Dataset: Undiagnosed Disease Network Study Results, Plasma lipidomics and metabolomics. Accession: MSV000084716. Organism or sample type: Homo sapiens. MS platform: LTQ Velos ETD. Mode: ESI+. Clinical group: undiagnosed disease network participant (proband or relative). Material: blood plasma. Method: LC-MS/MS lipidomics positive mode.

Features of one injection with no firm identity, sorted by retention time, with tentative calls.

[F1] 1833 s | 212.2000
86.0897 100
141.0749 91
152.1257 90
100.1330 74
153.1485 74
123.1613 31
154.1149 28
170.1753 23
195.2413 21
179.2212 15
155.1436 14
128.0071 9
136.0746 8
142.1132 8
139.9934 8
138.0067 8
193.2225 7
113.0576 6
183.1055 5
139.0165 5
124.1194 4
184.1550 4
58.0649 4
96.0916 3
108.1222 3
Best ion formula, uncertain: C13H26NO+. Much of the strong signal is not assigned to this ion.

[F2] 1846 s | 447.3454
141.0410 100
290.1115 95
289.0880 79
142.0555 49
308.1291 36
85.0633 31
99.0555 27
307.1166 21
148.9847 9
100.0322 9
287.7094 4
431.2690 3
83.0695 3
Best ion formula, uncertain: C28H47O4+. A better scan would help confirm this. Much of the strong signal is not assigned to this ion.

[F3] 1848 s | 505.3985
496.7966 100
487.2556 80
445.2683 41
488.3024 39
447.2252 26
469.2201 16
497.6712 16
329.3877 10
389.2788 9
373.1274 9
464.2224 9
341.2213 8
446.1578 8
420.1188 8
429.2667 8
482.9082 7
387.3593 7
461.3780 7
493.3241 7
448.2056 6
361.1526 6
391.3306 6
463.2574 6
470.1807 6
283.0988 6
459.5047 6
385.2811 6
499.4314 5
Best ion formula, uncertain: C30H53N2O4+. A better scan would help confirm this. Much of the strong signal is not assigned to this ion.

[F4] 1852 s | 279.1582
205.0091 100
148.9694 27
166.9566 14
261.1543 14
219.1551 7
Composition C16H23O4+; not identified further. A better scan would help confirm this. Much of the strong signal is not assigned to this ion.

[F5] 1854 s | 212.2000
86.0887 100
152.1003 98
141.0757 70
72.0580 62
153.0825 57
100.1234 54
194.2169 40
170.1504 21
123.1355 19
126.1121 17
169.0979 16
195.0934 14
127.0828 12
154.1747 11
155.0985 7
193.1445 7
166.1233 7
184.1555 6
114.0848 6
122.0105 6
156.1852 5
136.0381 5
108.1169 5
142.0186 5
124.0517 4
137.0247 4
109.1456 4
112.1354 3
Best ion formula, uncertain: C13H26NO+. Much of the strong signal is not assigned to this ion.

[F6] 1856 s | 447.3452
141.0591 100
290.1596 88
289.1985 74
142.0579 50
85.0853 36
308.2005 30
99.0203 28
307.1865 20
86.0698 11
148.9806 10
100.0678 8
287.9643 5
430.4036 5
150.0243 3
Best ion formula, uncertain: C28H47O4+. A better scan would help confirm this. Much of the strong signal is not assigned to this ion.

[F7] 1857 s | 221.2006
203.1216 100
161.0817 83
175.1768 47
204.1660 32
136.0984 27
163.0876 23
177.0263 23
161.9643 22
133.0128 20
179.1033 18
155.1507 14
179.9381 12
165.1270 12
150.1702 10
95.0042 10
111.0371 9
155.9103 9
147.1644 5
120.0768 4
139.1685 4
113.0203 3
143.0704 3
Unassigned.

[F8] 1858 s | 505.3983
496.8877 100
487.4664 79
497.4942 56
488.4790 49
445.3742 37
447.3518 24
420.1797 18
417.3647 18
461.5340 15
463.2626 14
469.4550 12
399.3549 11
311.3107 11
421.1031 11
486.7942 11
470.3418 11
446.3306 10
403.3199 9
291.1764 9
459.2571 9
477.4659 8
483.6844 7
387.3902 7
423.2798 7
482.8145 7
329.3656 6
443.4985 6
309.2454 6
Best ion formula, uncertain: C30H53N2O4+. A better scan would help confirm this. Much of the strong signal is not assigned to this ion.

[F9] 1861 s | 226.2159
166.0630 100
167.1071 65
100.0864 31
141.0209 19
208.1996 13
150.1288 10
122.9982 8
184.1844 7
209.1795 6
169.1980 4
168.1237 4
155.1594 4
Unassigned.

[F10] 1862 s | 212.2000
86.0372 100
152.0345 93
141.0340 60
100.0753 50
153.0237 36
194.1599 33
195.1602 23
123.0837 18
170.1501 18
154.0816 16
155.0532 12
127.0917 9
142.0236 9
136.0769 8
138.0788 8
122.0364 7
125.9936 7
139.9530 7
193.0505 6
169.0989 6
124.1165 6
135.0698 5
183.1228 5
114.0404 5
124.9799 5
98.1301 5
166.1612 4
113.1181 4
Best ion formula, uncertain: C13H26NO+. Much of the strong signal is not assigned to this ion.

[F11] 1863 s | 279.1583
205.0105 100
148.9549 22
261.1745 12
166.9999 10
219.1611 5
Composition C16H23O4+; not identified further. A better scan would help confirm this. Much of the strong signal is not assigned to this ion.

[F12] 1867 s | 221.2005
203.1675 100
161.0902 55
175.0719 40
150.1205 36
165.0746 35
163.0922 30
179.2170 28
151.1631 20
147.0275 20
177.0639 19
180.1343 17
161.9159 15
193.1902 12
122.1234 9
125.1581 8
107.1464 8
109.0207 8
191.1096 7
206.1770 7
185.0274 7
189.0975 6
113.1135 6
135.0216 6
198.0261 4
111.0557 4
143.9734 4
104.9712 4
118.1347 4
Best ion formula, uncertain: C14H25N2+. Much of the strong signal is not assigned to this ion.

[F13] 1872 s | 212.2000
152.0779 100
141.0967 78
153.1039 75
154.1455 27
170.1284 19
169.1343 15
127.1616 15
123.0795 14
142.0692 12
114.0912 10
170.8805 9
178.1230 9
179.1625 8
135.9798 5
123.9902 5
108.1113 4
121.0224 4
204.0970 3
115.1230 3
Best ion formula, uncertain: C13H26NO+. Much of the strong signal is not assigned to this ion.

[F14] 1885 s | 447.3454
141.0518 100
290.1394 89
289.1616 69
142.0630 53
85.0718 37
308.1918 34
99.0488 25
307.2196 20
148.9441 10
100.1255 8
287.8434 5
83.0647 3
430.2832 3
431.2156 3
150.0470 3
Best ion formula, uncertain: C28H47O4+. A better scan would help confirm this. Much of the strong signal is not assigned to this ion.

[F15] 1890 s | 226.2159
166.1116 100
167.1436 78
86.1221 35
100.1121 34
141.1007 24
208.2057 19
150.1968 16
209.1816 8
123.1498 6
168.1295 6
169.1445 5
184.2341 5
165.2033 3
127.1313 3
Precursor loses H2O to 208.2057, C3H9N to 167.1436. Fragments with one fitting formula: 100.1121 C6H14N+.

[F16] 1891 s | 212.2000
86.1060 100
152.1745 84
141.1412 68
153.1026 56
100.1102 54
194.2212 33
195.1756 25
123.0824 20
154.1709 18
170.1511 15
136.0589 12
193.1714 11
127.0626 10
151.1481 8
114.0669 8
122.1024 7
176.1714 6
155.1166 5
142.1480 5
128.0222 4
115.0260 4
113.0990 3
Best ion formula, uncertain: C13H26NO+. Much of the strong signal is not assigned to this ion.

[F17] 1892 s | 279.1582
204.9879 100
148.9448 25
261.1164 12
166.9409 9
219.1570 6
Composition C16H23O4+; not identified further. A better scan would help confirm this. Much of the strong signal is not assigned to this ion.

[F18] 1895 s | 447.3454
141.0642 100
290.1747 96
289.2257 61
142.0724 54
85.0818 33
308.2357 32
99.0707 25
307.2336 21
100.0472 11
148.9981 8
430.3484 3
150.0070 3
Best ion formula, uncertain: C28H47O4+. A better scan would help confirm this. Much of the strong signal is not assigned to this ion.

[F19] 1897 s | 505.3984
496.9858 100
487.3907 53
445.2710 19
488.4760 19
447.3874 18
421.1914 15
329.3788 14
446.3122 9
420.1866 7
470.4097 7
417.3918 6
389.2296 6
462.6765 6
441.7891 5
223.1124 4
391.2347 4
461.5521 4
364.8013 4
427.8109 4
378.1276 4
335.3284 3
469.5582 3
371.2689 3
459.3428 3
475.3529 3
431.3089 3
Best ion formula, uncertain: C30H53N2O4+. A better scan would help confirm this.
